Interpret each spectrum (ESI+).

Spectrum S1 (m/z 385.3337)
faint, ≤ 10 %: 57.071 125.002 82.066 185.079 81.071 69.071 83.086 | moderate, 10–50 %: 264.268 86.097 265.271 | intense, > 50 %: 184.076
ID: By mass alone: 86.097 C5H12N+, 82.066 C5H8N+, 81.071 C6H9+, 57.071 C4H9+. No confident formula. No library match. tR 297 s.

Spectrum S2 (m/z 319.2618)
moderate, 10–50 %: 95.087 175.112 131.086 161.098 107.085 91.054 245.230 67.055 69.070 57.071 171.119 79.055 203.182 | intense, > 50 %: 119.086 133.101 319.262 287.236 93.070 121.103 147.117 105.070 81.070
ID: A weak lead: FA 20:4 methyl ester, C21H34O2, [M+H]+. tR 306 s.
Peaks: 319.262: precursor; 287.236: C20H31O+ (loss of CH4O); 175.112: C12H15O+ (loss of C9H20O); 147.117: C11H15+ (loss of C10H20O2); 133.101: C10H13+ (loss of C11H22O2); 131.086: C10H11+ (loss of C11H24O2); 119.086: C9H11+; 107.085: C8H11+; 105.070: C8H9+; 95.087: C7H11+; 93.070: C7H9+; 91.054: C7H7+; 81.070: C6H9+; 79.055: C6H7+; 69.070: C5H9+; 67.055: C5H7+; 57.071: C4H9+

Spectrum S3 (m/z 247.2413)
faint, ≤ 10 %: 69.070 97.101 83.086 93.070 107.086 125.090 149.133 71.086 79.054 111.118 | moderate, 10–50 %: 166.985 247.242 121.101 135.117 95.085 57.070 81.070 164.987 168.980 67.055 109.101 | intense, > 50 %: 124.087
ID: Ion formula probably C18H31+. Some main peaks are unassigned, so the spectrum may be mixed. tR 312 s.

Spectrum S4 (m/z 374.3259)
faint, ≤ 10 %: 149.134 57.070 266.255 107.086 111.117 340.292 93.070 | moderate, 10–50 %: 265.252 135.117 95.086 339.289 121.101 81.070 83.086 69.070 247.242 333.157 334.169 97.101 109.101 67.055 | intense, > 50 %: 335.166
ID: Composition C21H44NO4+; not identified further. Likely class: Glycerolipids. tR 314 s.
Peaks: 339.289: C21H39O3+ (loss of H2O + NH3); 265.252: C18H33O+ (loss of C3H11NO3); 247.242: C18H31+ (loss of C3H13NO4); 135.117: C10H15+; 121.101: C9H13+; 111.117: C8H15+; 109.101: C8H13+; 107.086: C8H11+; 97.101: C7H13+; 95.086: C7H11+; 93.070: C7H9+; 83.086: C6H11+; 81.070: C6H9+; 69.070: C5H9+; 67.055: C5H7+; 57.070: C4H9+

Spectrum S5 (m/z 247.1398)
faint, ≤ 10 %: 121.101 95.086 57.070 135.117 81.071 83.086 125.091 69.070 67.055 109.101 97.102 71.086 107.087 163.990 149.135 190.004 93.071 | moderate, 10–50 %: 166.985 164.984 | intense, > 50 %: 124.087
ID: By mass alone: 121.101 C9H13+, 95.086 C7H11+. Tentative formulas, best first: C9H19N4O4+ 0.17. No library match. tR 318 s.

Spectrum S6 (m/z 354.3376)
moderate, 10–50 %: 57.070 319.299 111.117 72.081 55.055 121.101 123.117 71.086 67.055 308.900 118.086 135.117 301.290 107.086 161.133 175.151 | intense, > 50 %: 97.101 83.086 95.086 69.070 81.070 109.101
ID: Ion formula probably C22H44NO2+. This scan alone may not settle the call. tR 319 s.
Peaks: 319.299: C22H39O+ (loss of H2O + NH3); 301.290: C22H37+ (loss of 2 H2O + NH3); 161.133: C12H17+ (loss of C10H27NO2); 135.117: C10H15+; 123.117: C9H15+; 121.101: C9H13+; 118.086: C5H12NO2+; 111.117: C8H15+; 109.101: C8H13+; 107.086: C8H11+; 97.101: C7H13+; 95.086: C7H11+; 83.086: C6H11+; 81.070: C6H9+; 72.081: C4H10N+; 71.086: C5H11+; 69.070: C5H9+; 67.055: C5H7+; 57.070: C4H9+; 55.055: C4H7+

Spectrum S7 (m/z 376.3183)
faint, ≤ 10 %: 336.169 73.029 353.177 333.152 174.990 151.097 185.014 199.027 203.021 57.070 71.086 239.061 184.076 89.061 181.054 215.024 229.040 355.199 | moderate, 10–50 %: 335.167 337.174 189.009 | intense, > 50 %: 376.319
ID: Composition C22H43NNaO2+; not identified further. This ion alone may not settle the call. tR 321 s.

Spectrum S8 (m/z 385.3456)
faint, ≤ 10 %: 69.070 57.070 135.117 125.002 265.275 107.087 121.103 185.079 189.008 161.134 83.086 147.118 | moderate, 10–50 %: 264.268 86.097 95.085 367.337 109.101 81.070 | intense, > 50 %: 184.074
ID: Mass differences fit H2O to 367.337. By mass alone: 135.117 C10H15+, 109.101 C8H13+, 95.085 C7H11+, 86.097 C5H12N+, 81.070 C6H9+, 69.070 C5H9+, 57.070 C4H9+. No confident formula. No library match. tR 324 s.

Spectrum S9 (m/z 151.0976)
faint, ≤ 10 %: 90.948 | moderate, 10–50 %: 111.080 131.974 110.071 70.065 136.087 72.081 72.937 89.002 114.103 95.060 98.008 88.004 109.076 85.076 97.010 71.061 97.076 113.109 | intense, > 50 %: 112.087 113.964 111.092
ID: Ion formula probably C7H11N4+. tR 349 s.
Peaks: 112.087: C5H10N3+ (loss of C2HN); 111.092: C6H11N2+ (loss of CN2); 110.071: C5H8N3+ (loss of C2H3N); 109.076: C6H9N2+ (loss of CH2N2); 97.076: C5H9N2+ (loss of C2H2N2); 95.060: C5H7N2+ (loss of C2H4N2); 85.076: C4H9N2+ (loss of C3H2N2); 71.061: C3H7N2+ (loss of C4H4N2); 70.065: C4H8N+ (loss of C3H3N3)

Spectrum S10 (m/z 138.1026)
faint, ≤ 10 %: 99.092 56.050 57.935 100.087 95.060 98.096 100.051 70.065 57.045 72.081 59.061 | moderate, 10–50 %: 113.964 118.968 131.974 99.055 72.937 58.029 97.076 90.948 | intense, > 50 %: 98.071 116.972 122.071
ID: Composition C7H12N3+; not identified further. Some main peaks are unassigned, so the spectrum may be mixed. tR 358 s.

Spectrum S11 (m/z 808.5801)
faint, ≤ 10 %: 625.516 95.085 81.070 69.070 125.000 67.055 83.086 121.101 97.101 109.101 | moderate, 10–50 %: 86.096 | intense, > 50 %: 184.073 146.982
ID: Ion formula probably C44H84NNaO8P+. tR 370 s.
Peaks: 146.982: C2H5NaO4P+; 95.085: C7H11+; 86.096: C5H12N+; 81.070: C6H9+; 69.070: C5H9+

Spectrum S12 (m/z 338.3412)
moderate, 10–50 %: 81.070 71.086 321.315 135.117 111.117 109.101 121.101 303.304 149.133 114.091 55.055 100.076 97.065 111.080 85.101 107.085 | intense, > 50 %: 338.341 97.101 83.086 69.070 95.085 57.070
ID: Ion C22H44NO+, likely [M+H]+ of C22H43NO; structure open. Likely class: Fatty Acyls. tR 384 s.
Peaks: 338.341: precursor; 321.315: C22H41O+ (loss of NH3); 303.304: C22H39+ (loss of H2O + NH3); 149.133: C11H17+ (loss of C11H27NO); 135.117: C10H15+; 121.101: C9H13+; 114.091: C6H12NO+; 111.117: C8H15+; 111.080: C7H11O+; 109.101: C8H13+; 107.085: C8H11+; 100.076: C5H10NO+; 97.101: C7H13+; 97.065: C6H9O+; 95.085: C7H11+; 85.101: C6H13+; 83.086: C6H11+; 81.070: C6H9+; 71.086: C5H11+; 69.070: C5H9+; 57.070: C4H9+; 55.055: C4H7+

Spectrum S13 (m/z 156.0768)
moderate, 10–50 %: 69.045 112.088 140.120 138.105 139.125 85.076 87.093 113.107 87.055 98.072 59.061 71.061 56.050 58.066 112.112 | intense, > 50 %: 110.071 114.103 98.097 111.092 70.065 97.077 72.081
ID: [M+H]+ of C6H9N3O2; best candidate, uncertain: histidine, NC(Cc1c[nH]cn1)C(=O)O. tR 391 s.

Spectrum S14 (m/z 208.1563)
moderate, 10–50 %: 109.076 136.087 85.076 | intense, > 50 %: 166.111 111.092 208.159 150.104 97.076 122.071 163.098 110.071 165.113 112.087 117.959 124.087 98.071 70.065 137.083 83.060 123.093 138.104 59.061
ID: Mass differences fit C2H7N to 163.098. By mass alone: 111.092 C6H11N2+, 109.076 C6H9N2+, 97.076 C5H9N2+, 85.076 C4H9N2+, 83.060 C4H7N2+, 59.061 C2H7N2+. No confident formula. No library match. tR 391 s.

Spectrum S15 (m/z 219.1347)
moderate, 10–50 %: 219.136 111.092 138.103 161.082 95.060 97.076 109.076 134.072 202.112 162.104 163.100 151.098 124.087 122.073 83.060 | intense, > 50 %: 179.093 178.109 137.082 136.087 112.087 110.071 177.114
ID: Composition C10H15N6+; not identified further. tR 397 s.
Peaks: 219.136: precursor; 178.109: C8H12N5+ (loss of C2H3N); 161.082: C8H9N4+ (loss of C2H6N2); 151.098: C7H11N4+ (loss of C3H4N2); 138.103: C7H12N3+ (loss of C3H3N3); 137.082: C6H9N4+ (loss of C4H6N2); 136.087: C7H10N3+ (loss of C3H5N3); 134.072: C7H8N3+ (loss of C3H7N3); 124.087: C6H10N3+ (loss of C4H5N3); 112.087: C5H10N3+ (loss of C5H5N3); 111.092: C6H11N2+ (loss of C4H4N4); 110.071: C5H8N3+ (loss of C5H7N3); 109.076: C6H9N2+ (loss of C4H6N4); 97.076: C5H9N2+ (loss of C5H6N4); 95.060: C5H7N2+ (loss of C5H8N4); 83.060: C4H7N2+ (loss of C6H8N4)

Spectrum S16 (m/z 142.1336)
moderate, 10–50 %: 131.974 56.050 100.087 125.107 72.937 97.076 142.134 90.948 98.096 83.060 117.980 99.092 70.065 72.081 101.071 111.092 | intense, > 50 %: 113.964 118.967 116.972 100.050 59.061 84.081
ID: Composition C7H16N3+; not identified further. Some main peaks are unassigned, so the spectrum may be mixed. tR 408 s.

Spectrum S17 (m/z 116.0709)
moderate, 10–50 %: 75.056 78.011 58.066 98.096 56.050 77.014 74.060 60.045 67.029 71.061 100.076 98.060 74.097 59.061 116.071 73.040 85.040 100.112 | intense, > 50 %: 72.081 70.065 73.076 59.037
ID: Likely Proline, O=C(O)C1CCCN1 (C5H9NO2, [M+H]+). tR 417 s.
Peaks: 116.071: precursor; 98.060: C5H8NO+ (loss of H2O); 74.060: C3H8NO+ (loss of C2H2O); 72.081: C4H10N+ (loss of CO2); 70.065: C4H8N+ pyrrolinium (proline/pyrrolidine immonium); 60.045: C2H6NO+ (loss of C3H4O); 58.066: C3H8N+ (loss of C2H2O2); 56.050: C3H6N+ (loss of C2H4O2)
Candidates for C5H9NO2 [M+H]+, with the chance of each: Proline, O=C(O)C1CCCN1: 0.70; 2-(prop-1-enylamino)acetic acid, CC=CNCC(=O)O: 0.05; none of these: 0.25

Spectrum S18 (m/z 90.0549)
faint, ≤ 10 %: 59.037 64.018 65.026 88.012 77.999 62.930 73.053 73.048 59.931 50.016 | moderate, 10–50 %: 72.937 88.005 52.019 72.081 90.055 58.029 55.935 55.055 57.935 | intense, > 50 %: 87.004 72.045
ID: Ion C3H8NO2+, likely [M+H]+ of C3H7NO2; structure open. Some main peaks are unassigned, so the spectrum may be mixed. tR 452 s.

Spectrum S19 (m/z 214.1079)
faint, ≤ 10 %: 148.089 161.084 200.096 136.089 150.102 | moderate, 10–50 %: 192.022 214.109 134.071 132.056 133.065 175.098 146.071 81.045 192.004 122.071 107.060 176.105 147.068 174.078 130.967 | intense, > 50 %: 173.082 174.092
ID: Composition C11H12N5+; not identified further. This scan alone may not settle the call. tR 457 s.
Peaks: 214.109: precursor; 174.078: C8H8N5+ (loss of C3H4); 173.082: C9H9N4+ (loss of C2H3N); 146.071: C8H8N3+ (loss of C3H4N2); 134.071: C7H8N3+ (loss of C4H4N2); 132.056: C7H6N3+ (loss of C4H6N2); 122.071: C6H8N3+ (loss of C5H4N2); 107.060: C6H7N2+ (loss of C5H5N3); 81.045: C4H5N2+ (loss of C7H7N3)

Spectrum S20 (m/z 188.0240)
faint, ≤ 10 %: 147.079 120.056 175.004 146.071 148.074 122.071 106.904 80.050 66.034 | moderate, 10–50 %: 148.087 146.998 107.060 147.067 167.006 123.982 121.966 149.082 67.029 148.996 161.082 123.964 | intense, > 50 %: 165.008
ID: Likely iron adduct ion: FeC5H12N2O2+. tR 462 s.

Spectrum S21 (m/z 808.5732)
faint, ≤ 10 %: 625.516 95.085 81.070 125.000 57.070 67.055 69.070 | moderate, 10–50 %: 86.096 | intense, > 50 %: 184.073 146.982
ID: By mass alone: 95.085 C7H11+, 86.096 C5H12N+, 81.070 C6H9+. No confident formula. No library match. tR 464 s.

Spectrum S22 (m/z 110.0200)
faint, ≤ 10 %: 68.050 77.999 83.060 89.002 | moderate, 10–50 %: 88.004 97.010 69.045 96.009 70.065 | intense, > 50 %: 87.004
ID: No confident formula. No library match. tR 465 s.

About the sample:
Organism: Mus musculus
Acquired on: Q-Exactive
Preparation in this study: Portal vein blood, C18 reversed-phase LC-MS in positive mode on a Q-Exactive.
Sample metadata: method: C18 reversed-phase, positive mode, Q-Exactive; material: portal vein blood; latitude and longitude as deposited: 32.84 N, 117.26 W; time: 6 weeks; treatment: air (control); medium: high-fat diet; genotype: LDLR knockout
Dataset: Mouse Blood Metabolites
Keywords: Mouse, Blood
Repository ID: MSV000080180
